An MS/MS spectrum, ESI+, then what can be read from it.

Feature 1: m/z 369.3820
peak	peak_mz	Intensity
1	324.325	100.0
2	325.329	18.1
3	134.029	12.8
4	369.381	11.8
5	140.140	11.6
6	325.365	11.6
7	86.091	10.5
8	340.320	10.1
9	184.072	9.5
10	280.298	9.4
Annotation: Tentative composition C23H49N2O+. Estimated probability 0.61. Observed at 8.3 min.
Candidates for C23H48N2O [M+H]+, with the chance of each: Stearamidopropyl dimethylamine, CCCCCCCCCCCCCCCCCC(=O)NCCCN(C)C, p=0.39 | N-[3-(dimethylamino)propyl]-16-methylheptadecanamide, CC(C)CCCCCCCCCCCCCCC(=O)NCCCN(C)C, p=0.04 | none of these, p=0.57

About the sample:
Source given for the study: Homo sapiens
MS platform: maXis
Study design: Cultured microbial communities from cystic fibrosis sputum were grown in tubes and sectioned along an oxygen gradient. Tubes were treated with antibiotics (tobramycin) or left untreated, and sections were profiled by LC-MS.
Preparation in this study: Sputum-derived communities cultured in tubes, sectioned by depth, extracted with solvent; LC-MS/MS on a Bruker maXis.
Treatment: untreated
Material: sputum culture section
Title: 3D WinCF Tubes
MassIVE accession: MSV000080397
